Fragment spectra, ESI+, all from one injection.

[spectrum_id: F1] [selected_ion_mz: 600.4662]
89.0588 | 219 <C4H9O2+>
133.0860 | 1000 <C6H13O3+>
134.0874 | 159
163.0755 | 167 <C10H11O2+>
177.1114 | 949 <C8H17O4+>
221.1379 | 182 <C10H21O5+>
247.2044 | 212 <C17H27O+>
261.1092 | 449
365.1335 | 943
583.4525 | 170
END
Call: [M+NH4]+ of C30H62O10; a weak lead is Polidocanol, CCCCCCCCCCCCOCCOCCOCCOCCOCCOCCOCCOCCOCCO or something close to it. Class: Organooxygen compounds. It comes off at 7.1 min.
Structure candidates for C30H62O10 [M+NH4]+, most likely first: Polidocanol, CCCCCCCCCCCCOCCOCCOCCOCCOCCOCCOCCOCCOCCO, p=0.62; something else, p=0.38

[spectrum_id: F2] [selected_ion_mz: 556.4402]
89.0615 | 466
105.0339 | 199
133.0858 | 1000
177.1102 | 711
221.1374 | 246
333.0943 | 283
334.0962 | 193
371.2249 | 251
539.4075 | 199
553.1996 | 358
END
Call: Likely formula C28H58O9 ([M+NH4]+, ion C28H62NO9+). Some main peaks are unassigned, so the spectrum may be mixed. It comes off at 7.1 min.

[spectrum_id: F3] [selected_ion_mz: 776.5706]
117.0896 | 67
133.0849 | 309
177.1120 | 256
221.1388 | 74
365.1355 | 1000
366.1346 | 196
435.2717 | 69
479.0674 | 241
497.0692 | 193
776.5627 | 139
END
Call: Ion formula probably C38H82NO14+. A better scan would help confirm this. It comes off at 7.1 min.

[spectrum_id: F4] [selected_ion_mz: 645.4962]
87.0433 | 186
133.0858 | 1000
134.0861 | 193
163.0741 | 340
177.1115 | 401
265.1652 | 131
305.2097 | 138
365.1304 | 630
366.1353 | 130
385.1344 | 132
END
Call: Fragments with one fitting formula: 133.0858 C6H13O3+, 87.0433 C4H7O2+. Often a marker: 133.0858 (polyethylene glycol unit); isomers are possible. It comes off at 7.1 min.

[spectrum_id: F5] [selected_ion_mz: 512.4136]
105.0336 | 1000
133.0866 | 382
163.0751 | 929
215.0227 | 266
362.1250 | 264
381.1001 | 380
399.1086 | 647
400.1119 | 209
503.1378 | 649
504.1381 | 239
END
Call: Likely formula C26H54O8 ([M+NH4]+, ion C26H58NO8+). Some main peaks are unassigned, so the spectrum may be mixed. It comes off at 7.1 min.

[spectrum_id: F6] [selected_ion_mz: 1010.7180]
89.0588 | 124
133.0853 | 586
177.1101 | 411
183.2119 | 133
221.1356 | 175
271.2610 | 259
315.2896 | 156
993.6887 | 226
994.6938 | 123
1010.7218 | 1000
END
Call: Losses from the precursor: NH3 to 993.6887. Fragments with one fitting formula: 89.0588 C4H9O2+. Often a marker: 89.0588 (polyethylene glycol unit); isomers are possible. It comes off at 7.4 min.

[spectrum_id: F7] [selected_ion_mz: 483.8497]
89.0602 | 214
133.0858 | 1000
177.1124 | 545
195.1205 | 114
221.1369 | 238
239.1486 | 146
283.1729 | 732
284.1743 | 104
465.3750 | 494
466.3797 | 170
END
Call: Fragments with one fitting formula: 133.0858 C6H13O3+, 89.0602 C4H9O2+. Often a marker: 133.0858 (polyethylene glycol unit), 89.0602 (polyethylene glycol unit); isomers are possible. It comes off at 7.4 min.

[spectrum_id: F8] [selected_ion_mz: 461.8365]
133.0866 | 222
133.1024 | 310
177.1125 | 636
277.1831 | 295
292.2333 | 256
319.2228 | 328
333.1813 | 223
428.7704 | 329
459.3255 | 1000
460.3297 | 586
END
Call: Not annotated. It comes off at 7.4 min.

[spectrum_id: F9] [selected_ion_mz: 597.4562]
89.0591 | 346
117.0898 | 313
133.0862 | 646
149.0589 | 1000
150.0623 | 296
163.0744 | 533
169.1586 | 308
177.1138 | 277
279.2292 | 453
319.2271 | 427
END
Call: Ion formula probably C31H65O10+. It comes off at 7.5 min.

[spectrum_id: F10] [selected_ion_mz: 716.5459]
89.0588 | 362 <C4H9O2+>
103.0404 | 407
133.0859 | 776 <C6H13O3+>
147.0676 | 243
175.0946 | 144
177.1126 | 1000 <C8H17O4+>
227.1248 | 203
699.4978 | 204
700.5160 | 151 <C35H74NO12+ loss of CH4>
716.5468 | 671 <C36H78NO12+ precursor>
END
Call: Ion formula probably C36H78NO12+. A better scan would help confirm this. It comes off at 7.6 min.

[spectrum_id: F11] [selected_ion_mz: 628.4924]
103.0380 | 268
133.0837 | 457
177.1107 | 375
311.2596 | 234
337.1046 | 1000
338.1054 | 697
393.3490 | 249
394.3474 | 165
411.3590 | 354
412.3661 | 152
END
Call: Ion formula probably C39H66NO5+. It comes off at 7.7 min.

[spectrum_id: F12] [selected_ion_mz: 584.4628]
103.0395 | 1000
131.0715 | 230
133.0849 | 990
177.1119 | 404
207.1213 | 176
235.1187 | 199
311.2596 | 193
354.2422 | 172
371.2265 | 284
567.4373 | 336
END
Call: Losses from the precursor: NH3 to 567.4373. Fragments with one fitting formula: 103.0395 C4H7O3+. It comes off at 7.7 min.

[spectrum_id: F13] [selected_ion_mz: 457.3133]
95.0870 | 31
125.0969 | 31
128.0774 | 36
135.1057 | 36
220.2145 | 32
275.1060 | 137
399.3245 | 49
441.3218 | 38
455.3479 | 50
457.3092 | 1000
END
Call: Unassigned. It comes off at 7.7 min.

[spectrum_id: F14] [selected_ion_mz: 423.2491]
105.0695 | 21
106.9907 | 27
134.9836 | 182 <C3H4O4P+>
152.9941 | 735 <C3H6O5P+>
153.9998 | 70
162.9788 | 375 <C4H4O5P+>
180.9890 | 1000 <C4H6O6P+>
181.9934 | 72
198.9991 | 137 <C4H8O7P+>
END
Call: [M+H]+ of C20H39O7P; a weak lead is dibutyl 2-dibutoxyphosphorylbutanedioate, CCCCOC(=O)CC(C(=O)OCCCC)P(=O)(OCCCC)OCCCC or something close to it. Class: Organic phosphonic acids and derivatives. It comes off at 7.8 min.
Structure candidates for C20H39O7P [M+H]+, most likely first: dibutyl 2-dibutoxyphosphorylbutanedioate, CCCCOC(=O)CC(C(=O)OCCCC)P(=O)(OCCCC)OCCCC, p=0.47; something else, p=0.53

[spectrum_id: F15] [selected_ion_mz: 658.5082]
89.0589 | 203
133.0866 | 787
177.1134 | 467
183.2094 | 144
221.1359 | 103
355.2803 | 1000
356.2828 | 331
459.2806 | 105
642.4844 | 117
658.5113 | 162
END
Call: Composition C33H72NO11+; not identified further. A better scan would help confirm this. It comes off at 7.9 min.

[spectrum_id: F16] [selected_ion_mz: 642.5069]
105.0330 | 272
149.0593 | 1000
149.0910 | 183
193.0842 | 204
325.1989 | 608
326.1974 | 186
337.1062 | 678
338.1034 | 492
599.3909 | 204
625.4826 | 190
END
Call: Losses from the precursor: NH3 to 625.4826. Fragments with one fitting formula: 149.0910 C5H13N2O3+. It comes off at 8.0 min.

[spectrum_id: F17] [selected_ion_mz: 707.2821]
171.0660 | 49
337.1038 | 134 <C18H18NaO5+>
365.1335 | 1000 <C20H22NaO5+>
366.1336 | 217
369.3001 | 53
393.2198 | 56 <C29H29O+>
419.2676 | 57
510.4217 | 53
528.4235 | 186
705.5071 | 68
END
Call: [2M+Na]+ of C20H22O5; a weak lead is Di(propylene glycol) dibenzoate, CC(COCC(C)OC(=O)c1ccccc1)OC(=O)c1ccccc1 or something close to it. Another ion of the same compound would help confirm this. It comes off at 8.0 min.

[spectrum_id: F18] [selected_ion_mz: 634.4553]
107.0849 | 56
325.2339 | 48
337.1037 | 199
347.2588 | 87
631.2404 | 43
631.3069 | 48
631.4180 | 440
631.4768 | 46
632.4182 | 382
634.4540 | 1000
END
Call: Fragments with one fitting formula: 107.0849 C8H11+. It comes off at 8.0 min.

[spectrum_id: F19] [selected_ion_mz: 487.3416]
121.1005 | 54 <C9H13+>
331.1939 | 82
340.2788 | 88
381.3155 | 74 <C27H41O+>
423.3229 | 308 <C29H43O2+ loss of CH2O2 + H2O>
424.3268 | 144
469.3301 | 1000 <C30H45O4+ loss of H2O>
470.3326 | 329
471.3381 | 93
485.3385 | 91
END
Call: Composition C30H47O5+; not identified further. A better scan would help confirm this. It comes off at 8.1 min.
Structure candidates for C30H46O5 [M+H]+, most likely first: Quillaic acid, CC1(C)CCC2(C(=O)O)C(O)CC3(C)C(=CCC4C5(C)CCC(O)C(C)(C=O)C5CCC43C)C2C1, p=0.08; CC1(C)CCC2(C(=O)O)CCC3(C)C(=CCC4C5(C)CC(O)OCC(C)(C=O)C5CCC43C)C2C1, p=0.05; something else, p=0.87

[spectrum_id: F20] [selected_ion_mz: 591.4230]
121.1011 | 72 <C9H13+>
157.1001 | 54 <C12H13+>
253.1959 | 56
337.1078 | 54
393.3493 | 294 <C29H45+>
394.3580 | 58
411.3612 | 1000 <C29H47O+>
412.3637 | 231
413.3749 | 52 <C29H49O+>
589.4263 | 281
END
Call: Likely formula C35H58O7 ([M+H]+, ion C35H59O7+). It comes off at 8.2 min.
Structure candidates for C35H58O7 [M+H]+, most likely first: CCC(CCC(C)C1CCC2C3C(=O)C=C4CC(OC5OC(CO)C(O)C(O)C5O)CCC4(C)C3CCC12C)C(C)C, p=0.47; something else, p=0.53

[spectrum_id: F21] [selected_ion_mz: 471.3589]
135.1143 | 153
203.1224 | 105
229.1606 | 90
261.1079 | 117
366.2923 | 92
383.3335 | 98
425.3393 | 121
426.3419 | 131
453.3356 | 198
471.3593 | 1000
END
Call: Unknown. It comes off at 8.2 min.

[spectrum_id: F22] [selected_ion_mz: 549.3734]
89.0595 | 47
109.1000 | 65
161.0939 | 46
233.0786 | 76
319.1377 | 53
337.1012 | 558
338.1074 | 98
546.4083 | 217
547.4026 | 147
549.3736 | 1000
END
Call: Fragments with one fitting formula: 89.0595 C4H9O2+. It comes off at 8.2 min.

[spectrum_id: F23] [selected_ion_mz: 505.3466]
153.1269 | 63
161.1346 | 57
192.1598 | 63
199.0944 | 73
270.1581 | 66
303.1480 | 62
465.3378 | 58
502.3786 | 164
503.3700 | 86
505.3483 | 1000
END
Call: Fragments with one fitting formula: 153.1269 C10H17O+. It comes off at 8.2 min.

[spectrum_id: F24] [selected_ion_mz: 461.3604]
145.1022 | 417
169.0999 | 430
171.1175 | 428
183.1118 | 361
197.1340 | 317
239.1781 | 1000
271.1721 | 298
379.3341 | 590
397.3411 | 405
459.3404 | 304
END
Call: Composition C29H49O4+; not identified further. It comes off at 8.4 min.

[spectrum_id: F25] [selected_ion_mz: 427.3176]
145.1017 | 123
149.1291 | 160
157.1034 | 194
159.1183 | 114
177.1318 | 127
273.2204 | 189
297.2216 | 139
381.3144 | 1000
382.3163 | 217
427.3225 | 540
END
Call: Tentative formulas, best first: C28H43O3+, score 0.43. It comes off at 8.4 min.

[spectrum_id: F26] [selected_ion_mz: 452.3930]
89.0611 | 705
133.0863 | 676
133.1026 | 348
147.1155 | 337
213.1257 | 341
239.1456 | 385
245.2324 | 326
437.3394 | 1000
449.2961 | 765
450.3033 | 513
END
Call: Fragments with one fitting formula: 133.0863 C6H13O3+. Often a marker: 133.0863 (polyethylene glycol unit); isomers are possible. It comes off at 8.4 min.

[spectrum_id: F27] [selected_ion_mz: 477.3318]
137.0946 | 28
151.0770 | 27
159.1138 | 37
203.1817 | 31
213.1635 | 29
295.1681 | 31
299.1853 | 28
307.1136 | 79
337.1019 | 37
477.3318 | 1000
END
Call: Not annotated. It comes off at 8.5 min.

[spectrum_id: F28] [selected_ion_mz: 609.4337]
147.1162 | 165 <C11H15+>
173.1323 | 309 <C13H17+>
175.1104 | 178 <C12H15O+>
215.1254 | 297
383.3736 | 164
393.3506 | 1000
394.3585 | 312 <C29H46+•>
395.3658 | 361 <C29H47+>
411.3626 | 872 <C29H47O+>
413.3783 | 199 <C29H49O+>
END
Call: Composition C35H61O8+; not identified further. Class: Steroids and steroid derivatives. It comes off at 8.5 min.

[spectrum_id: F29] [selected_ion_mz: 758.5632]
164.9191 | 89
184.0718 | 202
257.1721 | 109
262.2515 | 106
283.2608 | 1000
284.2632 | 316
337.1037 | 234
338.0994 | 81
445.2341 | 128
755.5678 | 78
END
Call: Composition C42H81NO8P+; not identified further. A better scan would help confirm this. It comes off at 8.6 min.

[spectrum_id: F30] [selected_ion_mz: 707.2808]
337.0942 | 56
365.1334 | 1000 <C20H22NaO5+>
366.1374 | 243
367.1483 | 52 <C29H19+>
510.4477 | 99
511.4500 | 71
528.4639 | 144
529.4592 | 101
546.4671 | 126
547.4742 | 46
END
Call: Ion formula probably C40H44NaO10+. It comes off at 8.6 min.

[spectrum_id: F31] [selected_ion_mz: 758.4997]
122.1086 | 38
140.0687 | 41 <C5H11NNaO2+>
283.2656 | 76
308.2321 | 46
337.1030 | 143
366.1262 | 44
419.3224 | 61
445.2259 | 67 <C18H37O12+>
446.2377 | 75 <C21H36NO9+>
758.4988 | 1000 <C38H73NNaO12+ precursor>
END
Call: Likely formula C38H73NO12 ([M+Na]+, ion C38H73NNaO12+). Another ion of the same compound would help confirm this. It comes off at 8.6 min.

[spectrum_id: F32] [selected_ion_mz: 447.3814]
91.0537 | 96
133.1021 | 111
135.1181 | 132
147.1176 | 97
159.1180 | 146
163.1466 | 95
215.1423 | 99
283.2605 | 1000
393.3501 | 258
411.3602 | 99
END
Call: Ion formula probably C29H51O3+. It comes off at 8.8 min.

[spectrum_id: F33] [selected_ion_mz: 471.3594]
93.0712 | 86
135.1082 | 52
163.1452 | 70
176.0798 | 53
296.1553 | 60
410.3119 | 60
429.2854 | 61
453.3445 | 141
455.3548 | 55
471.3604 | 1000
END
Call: Unknown. It comes off at 8.9 min.

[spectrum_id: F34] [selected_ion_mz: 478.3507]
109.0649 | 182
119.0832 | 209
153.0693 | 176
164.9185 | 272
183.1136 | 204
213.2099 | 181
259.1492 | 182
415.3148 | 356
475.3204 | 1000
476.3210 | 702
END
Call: Ion formula probably C28H48NO5+. A better scan would help confirm this. It comes off at 8.9 min.

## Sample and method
Sample origin: Homo sapiens
MS platform: maXis
Study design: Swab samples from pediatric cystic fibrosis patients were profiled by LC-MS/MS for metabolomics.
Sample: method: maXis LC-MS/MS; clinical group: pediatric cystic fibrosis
Dataset: Pediatric CF samples
Repository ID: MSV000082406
